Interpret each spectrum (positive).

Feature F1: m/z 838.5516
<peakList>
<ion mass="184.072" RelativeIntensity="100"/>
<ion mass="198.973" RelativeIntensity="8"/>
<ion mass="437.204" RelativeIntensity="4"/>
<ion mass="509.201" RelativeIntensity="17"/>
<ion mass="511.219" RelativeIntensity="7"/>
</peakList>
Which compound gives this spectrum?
A weak lead: PC 38:6;O2, C46H80NO10P, [M+H]+. Retention time: 37.6 min.
Assigned peaks: 184.072: C5H15NO4P+ | 437.204: C23H34O6P+

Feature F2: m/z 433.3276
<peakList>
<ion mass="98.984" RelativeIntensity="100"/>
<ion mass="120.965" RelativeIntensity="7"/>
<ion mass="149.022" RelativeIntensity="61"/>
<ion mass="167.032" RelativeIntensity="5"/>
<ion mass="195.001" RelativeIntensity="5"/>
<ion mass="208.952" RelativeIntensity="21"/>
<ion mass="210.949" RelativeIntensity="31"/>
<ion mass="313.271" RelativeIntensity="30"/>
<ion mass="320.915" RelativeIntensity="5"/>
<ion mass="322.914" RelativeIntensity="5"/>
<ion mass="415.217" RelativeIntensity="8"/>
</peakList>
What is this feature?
Tentative composition C27H45O4+. Retention time: 38.9 min.

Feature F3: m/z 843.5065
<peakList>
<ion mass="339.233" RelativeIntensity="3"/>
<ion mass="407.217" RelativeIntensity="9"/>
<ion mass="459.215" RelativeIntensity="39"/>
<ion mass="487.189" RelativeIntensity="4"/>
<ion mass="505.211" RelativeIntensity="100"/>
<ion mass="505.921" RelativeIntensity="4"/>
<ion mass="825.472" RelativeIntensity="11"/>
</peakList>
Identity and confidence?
Tentative composition C46H77NaO10P+. This scan alone may not settle the call. Retention time: 39.5 min.

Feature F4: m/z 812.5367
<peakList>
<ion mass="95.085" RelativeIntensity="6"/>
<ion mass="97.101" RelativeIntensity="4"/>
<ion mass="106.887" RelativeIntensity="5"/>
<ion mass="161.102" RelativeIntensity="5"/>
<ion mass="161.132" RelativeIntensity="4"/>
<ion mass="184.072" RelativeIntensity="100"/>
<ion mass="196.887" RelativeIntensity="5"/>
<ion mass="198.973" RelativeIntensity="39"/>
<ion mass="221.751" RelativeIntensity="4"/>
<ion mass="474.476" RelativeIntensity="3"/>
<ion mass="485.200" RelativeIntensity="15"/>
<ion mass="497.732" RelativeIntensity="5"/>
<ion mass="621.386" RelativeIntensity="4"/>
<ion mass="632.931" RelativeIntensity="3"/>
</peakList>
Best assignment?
Tentative composition C44H79NO10P+. Retention time: 37.6 min.
Assigned peaks: 95.085: C7H11+ | 97.101: C7H13+ | 161.132: C12H17+ | 184.072: C5H15NO4P+ | 621.386: C35H58O7P+

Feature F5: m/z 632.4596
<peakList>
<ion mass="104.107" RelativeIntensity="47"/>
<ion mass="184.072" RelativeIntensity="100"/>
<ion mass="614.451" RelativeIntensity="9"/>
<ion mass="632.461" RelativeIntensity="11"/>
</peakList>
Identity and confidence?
A weak lead: LPC 26:2, C34H66NO7P, [M+H]+. Retention time: 38.6 min.
Assigned peaks: 104.107: C5H14NO+ | 184.072: C5H15NO4P+ | 614.451: C34H65NO6P+ (H2O lost) | 632.461: C34H67NO7P+ precursor

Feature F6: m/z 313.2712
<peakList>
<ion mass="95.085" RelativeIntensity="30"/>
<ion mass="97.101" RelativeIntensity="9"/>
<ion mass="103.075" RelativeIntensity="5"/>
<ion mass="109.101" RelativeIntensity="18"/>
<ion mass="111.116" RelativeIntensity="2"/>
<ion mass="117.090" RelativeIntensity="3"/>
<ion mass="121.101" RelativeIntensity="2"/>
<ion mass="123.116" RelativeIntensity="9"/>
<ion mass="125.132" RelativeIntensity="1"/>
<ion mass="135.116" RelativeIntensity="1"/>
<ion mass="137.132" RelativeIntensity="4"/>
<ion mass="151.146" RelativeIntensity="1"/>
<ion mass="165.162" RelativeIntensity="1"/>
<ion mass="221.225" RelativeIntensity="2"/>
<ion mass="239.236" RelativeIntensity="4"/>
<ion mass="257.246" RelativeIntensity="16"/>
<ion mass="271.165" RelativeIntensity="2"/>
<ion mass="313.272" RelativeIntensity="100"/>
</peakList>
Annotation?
Likely the lipid MG 16:0 (C19H38O4, [M+H-H2O]+). Retention time: 38.2 min.
Assigned peaks: 95.085: C7H11+ | 97.101: C7H13+ | 103.075: C5H11O2+ | 109.101: C8H13+ | 111.116: C8H15+ | 117.090: C6H13O2+ | 121.101: C9H13+ | 123.116: C9H15+ | 125.132: C9H17+ | 135.116: C10H15+ | 137.132: C10H17+ | 151.146: C11H19+ | 165.162: C12H21+ | 221.225: C16H29+ (C3H8O3 lost) | 239.236: C16H31O+ (C3H6O2 lost) | 257.246: C16H33O2+ (C3H4O lost) | 313.272: C19H37O3+ precursor

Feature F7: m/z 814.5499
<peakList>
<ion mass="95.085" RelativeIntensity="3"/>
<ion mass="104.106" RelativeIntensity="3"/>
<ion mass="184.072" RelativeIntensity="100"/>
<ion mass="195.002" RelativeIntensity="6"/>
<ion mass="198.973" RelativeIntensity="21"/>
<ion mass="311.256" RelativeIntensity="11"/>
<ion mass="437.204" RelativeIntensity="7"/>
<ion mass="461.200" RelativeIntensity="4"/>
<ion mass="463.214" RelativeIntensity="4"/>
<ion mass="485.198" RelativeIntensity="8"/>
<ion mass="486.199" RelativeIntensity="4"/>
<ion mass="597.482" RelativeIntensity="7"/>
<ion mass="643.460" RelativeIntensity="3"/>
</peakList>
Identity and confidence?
Likely the lipid PC 36:4;O2 (C44H80NO10P, [M+H]+). Retention time: 37.7 min.
Assigned peaks: 184.072: C5H15NO4P+ | 311.256: C19H35O3+

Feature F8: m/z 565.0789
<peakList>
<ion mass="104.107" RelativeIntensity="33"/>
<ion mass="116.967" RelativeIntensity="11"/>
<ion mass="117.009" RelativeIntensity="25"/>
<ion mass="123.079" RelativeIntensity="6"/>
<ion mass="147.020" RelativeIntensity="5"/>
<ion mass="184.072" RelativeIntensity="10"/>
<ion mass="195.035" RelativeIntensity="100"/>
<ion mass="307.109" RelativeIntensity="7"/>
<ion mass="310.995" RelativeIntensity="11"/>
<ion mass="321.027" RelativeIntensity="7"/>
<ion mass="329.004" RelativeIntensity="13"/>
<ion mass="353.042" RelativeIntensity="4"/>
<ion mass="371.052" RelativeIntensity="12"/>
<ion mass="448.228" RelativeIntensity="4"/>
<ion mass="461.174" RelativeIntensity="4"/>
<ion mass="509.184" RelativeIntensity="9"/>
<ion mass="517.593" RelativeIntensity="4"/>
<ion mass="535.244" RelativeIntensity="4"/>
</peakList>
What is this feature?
Fragments with one fitting formula: 104.107 C5H14NO+. Commonly read as 104.107 (choline), though other structures fit. Candidate ion formulas, none certain: C16H27N2O16P2+ 0.16. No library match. Retention time: 37.9 min.

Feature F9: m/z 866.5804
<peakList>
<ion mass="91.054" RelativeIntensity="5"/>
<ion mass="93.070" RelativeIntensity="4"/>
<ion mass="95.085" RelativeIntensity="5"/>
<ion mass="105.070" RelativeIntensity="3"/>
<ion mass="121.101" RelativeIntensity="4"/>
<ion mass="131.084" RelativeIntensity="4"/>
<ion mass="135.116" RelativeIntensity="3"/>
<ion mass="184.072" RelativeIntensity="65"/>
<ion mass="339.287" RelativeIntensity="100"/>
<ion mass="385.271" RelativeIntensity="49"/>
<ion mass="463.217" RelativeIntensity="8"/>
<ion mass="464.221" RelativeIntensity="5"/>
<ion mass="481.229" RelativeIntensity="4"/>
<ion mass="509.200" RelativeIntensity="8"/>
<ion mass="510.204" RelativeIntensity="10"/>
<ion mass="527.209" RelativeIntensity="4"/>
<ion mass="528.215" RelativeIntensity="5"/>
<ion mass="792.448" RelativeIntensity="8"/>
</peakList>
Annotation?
Likely formula C48H84NO10P ([M+H]+, ion C48H85NO10P+). Class: Glycerophospholipids. Retention time: 39.4 min.
Assigned peaks: 91.054: C7H7+ | 93.070: C7H9+ | 95.085: C7H11+ | 131.084: C10H11+ | 184.072: C5H15NO4P+ | 339.287: C21H39O3+ | 385.271: C25H37O3+

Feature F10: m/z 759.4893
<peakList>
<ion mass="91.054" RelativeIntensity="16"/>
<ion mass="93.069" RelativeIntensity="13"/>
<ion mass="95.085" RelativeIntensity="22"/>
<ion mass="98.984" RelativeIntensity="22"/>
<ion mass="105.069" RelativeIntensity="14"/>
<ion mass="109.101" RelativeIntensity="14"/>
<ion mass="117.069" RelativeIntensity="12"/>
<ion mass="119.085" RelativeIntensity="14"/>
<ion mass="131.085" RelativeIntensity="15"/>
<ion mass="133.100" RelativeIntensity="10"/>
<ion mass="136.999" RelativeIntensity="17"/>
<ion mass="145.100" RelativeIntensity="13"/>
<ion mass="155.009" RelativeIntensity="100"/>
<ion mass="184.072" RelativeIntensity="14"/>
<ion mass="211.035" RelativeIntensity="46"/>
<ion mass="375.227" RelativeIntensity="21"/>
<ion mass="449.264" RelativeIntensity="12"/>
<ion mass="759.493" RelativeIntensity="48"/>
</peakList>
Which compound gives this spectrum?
Candidate ion formulas, none certain: C44H72O8P+ 0.61. If right, neutral C44H71O8P, [M+H]+. Assuming C44H72O8P+: assigned ions: 449.264 C22H42O7P+, 375.227 C19H36O5P+, 211.035 C6H12O6P+, 155.009 C3H8O5P+, 145.100 C11H13+, 136.999 C3H6O4P+, 133.100 C10H13+, 131.085 C10H11+, 119.085 C9H11+, 117.069 C9H9+, 109.101 C8H13+, 105.069 C8H9+, 98.984 H4O4P+, 95.085 C7H11+, 93.069 C7H9+, 91.054 C7H7+. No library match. Retention time: 39.8 min.

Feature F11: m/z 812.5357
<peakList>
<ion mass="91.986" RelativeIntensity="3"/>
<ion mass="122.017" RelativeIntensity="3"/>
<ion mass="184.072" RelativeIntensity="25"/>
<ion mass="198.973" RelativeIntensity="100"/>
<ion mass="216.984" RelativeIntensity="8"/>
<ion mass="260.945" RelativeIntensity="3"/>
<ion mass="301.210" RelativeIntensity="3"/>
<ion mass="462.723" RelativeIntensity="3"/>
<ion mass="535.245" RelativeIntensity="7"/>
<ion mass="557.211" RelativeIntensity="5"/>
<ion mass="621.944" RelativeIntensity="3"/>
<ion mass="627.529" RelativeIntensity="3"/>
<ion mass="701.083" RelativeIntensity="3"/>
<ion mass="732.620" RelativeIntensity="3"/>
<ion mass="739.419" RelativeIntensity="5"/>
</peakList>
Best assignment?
Tentative composition C44H79NO10P+. Retention time: 38.7 min.
Assigned peaks: 184.072: C5H15NO4P+

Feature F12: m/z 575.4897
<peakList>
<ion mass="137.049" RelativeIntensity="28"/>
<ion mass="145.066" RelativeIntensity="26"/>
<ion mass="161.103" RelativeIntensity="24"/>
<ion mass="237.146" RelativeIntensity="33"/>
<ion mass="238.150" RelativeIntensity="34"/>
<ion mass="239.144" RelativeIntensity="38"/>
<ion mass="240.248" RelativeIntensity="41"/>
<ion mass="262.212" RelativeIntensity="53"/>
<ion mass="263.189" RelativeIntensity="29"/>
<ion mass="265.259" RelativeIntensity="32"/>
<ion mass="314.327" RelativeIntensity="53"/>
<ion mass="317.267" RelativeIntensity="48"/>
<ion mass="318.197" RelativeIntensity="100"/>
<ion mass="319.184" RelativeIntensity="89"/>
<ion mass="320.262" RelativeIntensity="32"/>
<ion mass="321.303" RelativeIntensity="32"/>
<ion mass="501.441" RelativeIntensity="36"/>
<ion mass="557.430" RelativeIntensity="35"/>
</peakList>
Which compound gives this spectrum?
No confident formula. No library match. Retention time: 39.0 min.

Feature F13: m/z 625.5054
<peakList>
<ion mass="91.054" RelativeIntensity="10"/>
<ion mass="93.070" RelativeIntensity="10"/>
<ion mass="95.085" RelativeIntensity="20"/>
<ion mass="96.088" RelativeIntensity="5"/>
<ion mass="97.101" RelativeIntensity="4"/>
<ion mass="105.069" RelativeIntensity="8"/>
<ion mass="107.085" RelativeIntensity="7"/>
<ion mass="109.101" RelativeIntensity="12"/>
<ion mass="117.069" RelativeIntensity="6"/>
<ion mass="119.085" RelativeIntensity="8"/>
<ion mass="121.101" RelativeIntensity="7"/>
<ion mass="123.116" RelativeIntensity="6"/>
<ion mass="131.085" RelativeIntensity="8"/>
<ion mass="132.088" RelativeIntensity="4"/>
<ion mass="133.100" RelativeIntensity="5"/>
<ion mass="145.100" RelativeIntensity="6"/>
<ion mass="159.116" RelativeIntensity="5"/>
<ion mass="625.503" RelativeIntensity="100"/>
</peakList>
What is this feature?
Fragments with one fitting formula: 159.116 C12H15+, 145.100 C11H13+, 133.100 C10H13+, 131.085 C10H11+, 123.116 C9H15+, 121.101 C9H13+, 119.085 C9H11+, 117.069 C9H9+, 109.101 C8H13+, 107.085 C8H11+, 105.069 C8H9+, 97.101 C7H13+, 95.085 C7H11+, 93.070 C7H9+, 91.054 C7H7+. Commonly read as 91.054 (benzyl or tropylium), though other structures fit. No confident formula. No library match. Retention time: 39.8 min.

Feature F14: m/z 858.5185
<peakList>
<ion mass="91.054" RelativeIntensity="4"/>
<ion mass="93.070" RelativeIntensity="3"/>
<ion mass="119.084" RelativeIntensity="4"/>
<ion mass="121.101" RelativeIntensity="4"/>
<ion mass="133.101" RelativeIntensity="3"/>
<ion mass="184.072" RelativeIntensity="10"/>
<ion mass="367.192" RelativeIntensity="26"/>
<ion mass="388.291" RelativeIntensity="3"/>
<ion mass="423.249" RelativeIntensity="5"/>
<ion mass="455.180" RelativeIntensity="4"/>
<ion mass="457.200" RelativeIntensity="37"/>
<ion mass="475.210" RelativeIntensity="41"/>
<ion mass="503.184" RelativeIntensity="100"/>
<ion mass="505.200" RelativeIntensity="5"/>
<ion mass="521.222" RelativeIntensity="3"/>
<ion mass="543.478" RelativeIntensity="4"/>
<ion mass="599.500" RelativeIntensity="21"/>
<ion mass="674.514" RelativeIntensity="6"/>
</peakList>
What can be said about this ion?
Tentative composition C46H78NNaO10P+. This scan alone may not settle the call. Retention time: 38.4 min.
Assigned peaks: 121.101: C9H13+ | 367.192: C26H25NO+• | 457.200: C29H29O5+ | 475.210: C25H34NO6P+•

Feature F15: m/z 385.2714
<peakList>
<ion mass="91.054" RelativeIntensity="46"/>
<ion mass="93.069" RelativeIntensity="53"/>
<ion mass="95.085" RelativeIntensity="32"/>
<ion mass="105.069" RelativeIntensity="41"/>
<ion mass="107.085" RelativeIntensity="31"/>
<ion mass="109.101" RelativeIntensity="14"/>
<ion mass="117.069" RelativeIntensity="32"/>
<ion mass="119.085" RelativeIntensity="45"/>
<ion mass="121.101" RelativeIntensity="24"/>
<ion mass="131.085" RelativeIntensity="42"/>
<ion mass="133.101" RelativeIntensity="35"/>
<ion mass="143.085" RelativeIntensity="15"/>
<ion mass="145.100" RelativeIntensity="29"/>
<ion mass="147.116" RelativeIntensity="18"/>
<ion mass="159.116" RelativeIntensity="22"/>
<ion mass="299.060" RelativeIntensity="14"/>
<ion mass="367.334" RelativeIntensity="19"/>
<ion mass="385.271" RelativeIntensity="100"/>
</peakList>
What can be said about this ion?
Fragments with one fitting formula: 159.116 C12H15+, 147.116 C11H15+, 145.100 C11H13+, 143.085 C11H11+, 133.101 C10H13+, 131.085 C10H11+, 121.101 C9H13+, 119.085 C9H11+, 117.069 C9H9+, 109.101 C8H13+, 107.085 C8H11+, 105.069 C8H9+, 95.085 C7H11+, 93.069 C7H9+, 91.054 C7H7+. Commonly read as 91.054 (benzyl or tropylium), though other structures fit. No confident formula. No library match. Retention time: 37.6 min.

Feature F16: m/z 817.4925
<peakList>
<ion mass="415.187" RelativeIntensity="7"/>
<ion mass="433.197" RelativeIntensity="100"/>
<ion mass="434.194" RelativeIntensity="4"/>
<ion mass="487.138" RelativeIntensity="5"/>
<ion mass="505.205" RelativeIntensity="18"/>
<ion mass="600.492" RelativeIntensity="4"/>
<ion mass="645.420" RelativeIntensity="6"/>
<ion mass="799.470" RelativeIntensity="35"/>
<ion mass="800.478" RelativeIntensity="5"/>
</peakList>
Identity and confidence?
Tentative composition C44H75NaO10P+. Retention time: 39.1 min.
Assigned peaks: 645.420: C36H63NaO6P+

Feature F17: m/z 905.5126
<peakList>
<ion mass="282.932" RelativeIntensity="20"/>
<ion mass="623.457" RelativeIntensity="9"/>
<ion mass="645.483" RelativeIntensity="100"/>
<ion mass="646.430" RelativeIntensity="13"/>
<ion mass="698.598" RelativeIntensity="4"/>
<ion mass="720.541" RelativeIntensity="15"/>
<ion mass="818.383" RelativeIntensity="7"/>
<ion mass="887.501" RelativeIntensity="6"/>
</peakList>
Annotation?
A weak lead: PI 40:9, C49H77O13P, [M+H]+. Retention time: 38.1 min.
Assigned peaks: 623.457: C40H64O3P+ | 646.430: C38H63O6P+• | 887.501: C49H76O12P+ (H2O lost)

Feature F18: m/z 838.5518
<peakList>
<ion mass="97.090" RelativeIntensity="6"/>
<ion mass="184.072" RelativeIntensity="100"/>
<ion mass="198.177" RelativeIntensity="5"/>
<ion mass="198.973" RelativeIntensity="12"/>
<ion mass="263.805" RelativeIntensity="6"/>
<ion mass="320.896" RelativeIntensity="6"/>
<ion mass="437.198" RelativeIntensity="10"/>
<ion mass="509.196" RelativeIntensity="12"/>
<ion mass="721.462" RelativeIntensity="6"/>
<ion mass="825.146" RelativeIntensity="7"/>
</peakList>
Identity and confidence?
Likely formula C46H81NO10P ([M]+, ion C46H81NO10P+). Class: Glycerophospholipids. Retention time: 39.8 min.
Assigned peaks: 184.072: C5H15NO4P+

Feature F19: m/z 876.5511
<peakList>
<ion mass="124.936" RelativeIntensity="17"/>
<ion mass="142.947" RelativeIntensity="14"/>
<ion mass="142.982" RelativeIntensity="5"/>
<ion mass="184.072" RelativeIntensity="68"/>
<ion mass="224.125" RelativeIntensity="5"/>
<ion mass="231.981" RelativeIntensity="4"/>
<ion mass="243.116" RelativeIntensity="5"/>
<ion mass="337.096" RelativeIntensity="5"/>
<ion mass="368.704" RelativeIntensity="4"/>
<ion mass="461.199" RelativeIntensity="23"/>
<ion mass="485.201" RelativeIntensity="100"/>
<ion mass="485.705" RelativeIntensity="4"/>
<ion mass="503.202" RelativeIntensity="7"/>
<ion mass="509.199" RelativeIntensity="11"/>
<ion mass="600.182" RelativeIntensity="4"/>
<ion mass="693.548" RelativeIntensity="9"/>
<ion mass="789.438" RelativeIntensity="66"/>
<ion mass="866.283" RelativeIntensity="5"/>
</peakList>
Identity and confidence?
Tentative composition C45H83NO13P+. Another ion of the same compound would help confirm this. Retention time: 38.6 min.

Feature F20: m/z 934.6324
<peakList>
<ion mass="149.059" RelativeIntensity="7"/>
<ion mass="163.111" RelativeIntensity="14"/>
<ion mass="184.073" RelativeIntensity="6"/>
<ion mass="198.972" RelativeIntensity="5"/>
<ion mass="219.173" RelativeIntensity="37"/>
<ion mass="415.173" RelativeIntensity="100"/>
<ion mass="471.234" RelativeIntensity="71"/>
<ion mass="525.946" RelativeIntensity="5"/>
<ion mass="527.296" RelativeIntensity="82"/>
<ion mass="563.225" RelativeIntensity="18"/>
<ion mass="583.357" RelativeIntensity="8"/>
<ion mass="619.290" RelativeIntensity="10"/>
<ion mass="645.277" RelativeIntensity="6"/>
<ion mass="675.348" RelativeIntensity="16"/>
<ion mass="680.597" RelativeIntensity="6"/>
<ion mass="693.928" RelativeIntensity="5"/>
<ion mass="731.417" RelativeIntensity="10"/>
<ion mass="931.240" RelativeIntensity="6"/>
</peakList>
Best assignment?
Tentatively CC(C)(C)c1cc(CCC(=O)OCC(CO)(COC(=O)CCc2cc(C(C)(C)C)c(O)c(C(C)(C)C)c2)COC(=O)CCc2cc(C(C)(C)C)c(O)c(C(C)(C)C)c2)cc(C(C)(C)C)c1O (C56H84O10, [M+NH4]+). Retention time: 39.3 min.
Assigned peaks: 149.059: C9H9O2+ | 163.111: C11H15O+ | 219.173: C15H23O+ | 415.173: C23H27O7+ | 471.234: C27H35O7+ | 527.296: C31H43O7+ | 680.597: C45H78NO3+
Candidates for C56H84O10 [M+NH4]+, with the chance of each: CC(C)(C)c1cc(CCC(=O)OCC(CO)(COC(=O)CCc2cc(C(C)(C)C)c(O)c(C(C)(C)C)c2)COC(=O)CCc2cc(C(C)(C)C)c(O)c(C(C)(C)C)c2)cc(C(C)(C)C)c1O: 0.68 | none of these: 0.32

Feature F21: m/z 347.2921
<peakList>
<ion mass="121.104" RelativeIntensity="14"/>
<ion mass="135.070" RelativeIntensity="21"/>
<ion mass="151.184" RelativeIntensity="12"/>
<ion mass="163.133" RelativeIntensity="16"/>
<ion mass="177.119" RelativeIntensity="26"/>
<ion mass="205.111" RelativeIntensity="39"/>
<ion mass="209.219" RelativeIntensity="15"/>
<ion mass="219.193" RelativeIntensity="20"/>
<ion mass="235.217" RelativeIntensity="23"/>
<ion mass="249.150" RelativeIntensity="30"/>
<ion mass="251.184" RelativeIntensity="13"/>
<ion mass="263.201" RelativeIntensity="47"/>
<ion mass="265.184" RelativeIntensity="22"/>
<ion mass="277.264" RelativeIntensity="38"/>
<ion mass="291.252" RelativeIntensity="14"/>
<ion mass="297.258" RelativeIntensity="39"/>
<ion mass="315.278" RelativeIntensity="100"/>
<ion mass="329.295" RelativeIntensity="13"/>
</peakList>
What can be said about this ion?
Tentative composition C23H39O2+. Some main peaks are unassigned, so the spectrum may be mixed. Retention time: 37.7 min.

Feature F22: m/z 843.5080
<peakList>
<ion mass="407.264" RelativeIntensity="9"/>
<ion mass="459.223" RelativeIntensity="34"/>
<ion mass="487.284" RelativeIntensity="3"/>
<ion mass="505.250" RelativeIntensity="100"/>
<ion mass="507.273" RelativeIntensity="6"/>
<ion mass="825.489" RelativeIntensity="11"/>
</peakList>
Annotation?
Tentative composition C46H77NaO10P+. Retention time: 38.5 min.
Assigned peaks: 407.264: C22H41NaO3P+ | 505.250: C22H43NaO9P+

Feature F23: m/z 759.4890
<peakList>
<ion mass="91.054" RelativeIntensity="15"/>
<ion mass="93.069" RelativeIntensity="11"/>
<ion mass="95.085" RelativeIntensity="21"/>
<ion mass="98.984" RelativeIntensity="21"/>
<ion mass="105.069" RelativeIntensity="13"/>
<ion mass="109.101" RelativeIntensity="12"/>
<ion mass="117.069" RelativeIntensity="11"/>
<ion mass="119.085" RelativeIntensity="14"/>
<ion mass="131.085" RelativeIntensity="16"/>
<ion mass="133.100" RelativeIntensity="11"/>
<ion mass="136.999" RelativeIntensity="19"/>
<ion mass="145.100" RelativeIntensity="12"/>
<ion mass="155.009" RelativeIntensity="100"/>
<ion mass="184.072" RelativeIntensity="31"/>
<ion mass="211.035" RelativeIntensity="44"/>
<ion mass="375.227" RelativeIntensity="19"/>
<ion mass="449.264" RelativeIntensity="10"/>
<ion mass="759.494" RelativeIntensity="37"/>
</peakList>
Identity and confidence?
Fragments with one fitting formula: 145.100 C11H13+, 133.100 C10H13+, 131.085 C10H11+, 119.085 C9H11+, 117.069 C9H9+, 109.101 C8H13+, 105.069 C8H9+, 95.085 C7H11+, 93.069 C7H9+, 91.054 C7H7+. Candidate ion formulas, none certain: C44H72O8P+ 0.31. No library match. Retention time: 38.8 min.

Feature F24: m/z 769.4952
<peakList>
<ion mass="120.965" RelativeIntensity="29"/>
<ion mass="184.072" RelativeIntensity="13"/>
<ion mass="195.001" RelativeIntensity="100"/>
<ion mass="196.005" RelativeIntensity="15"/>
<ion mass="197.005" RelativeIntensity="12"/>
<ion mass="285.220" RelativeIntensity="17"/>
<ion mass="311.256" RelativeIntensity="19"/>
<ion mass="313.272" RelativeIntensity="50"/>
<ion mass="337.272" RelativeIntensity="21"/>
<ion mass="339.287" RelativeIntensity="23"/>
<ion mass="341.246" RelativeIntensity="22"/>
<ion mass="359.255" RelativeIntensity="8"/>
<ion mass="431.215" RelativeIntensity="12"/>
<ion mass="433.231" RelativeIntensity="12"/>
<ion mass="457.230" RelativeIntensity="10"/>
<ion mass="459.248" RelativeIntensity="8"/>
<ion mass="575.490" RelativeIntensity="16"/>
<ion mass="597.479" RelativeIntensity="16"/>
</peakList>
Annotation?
Tentative composition C42H74O10P+. Retention time: 38.3 min.
Assigned peaks: 184.072: C9H12O4+• | 285.220: C20H29O+ | 311.256: C19H35O3+ | 313.272: C19H37O3+ | 337.272: C21H37O3+ | 339.287: C21H39O3+ | 341.246: C23H33O2+ | 359.255: C23H35O3+ | 433.231: C21H38O7P+ | 459.248: C23H40O7P+

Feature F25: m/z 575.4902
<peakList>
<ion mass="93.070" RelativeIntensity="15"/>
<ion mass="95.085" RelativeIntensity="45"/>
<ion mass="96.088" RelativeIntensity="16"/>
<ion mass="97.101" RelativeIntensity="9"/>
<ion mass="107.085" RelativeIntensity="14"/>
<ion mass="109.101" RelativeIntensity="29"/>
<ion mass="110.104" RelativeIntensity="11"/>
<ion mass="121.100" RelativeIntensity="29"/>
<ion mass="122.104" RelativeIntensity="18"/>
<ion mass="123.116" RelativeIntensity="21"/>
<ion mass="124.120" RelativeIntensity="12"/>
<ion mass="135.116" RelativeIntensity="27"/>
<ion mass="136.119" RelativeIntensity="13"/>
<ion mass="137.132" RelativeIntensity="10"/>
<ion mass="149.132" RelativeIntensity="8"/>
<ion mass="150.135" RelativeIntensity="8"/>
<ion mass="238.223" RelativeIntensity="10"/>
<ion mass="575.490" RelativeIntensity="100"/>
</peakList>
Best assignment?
Fragments with one fitting formula: 149.132 C11H17+, 137.132 C10H17+, 135.116 C10H15+, 123.116 C9H15+, 121.100 C9H13+, 109.101 C8H13+, 107.085 C8H11+, 97.101 C7H13+, 95.085 C7H11+, 93.070 C7H9+. No confident formula. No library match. Retention time: 37.9 min.

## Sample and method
Organism: Mus musculus
This injection: method: LC-MS/MS lipidomics, HSS T3 column, Velos Orbitrap, positive mode; strain: C57BL/6J; material: lung
Data set: Lipidomics reveals dramatic lipid compositional changes in the maturing postnatal lung
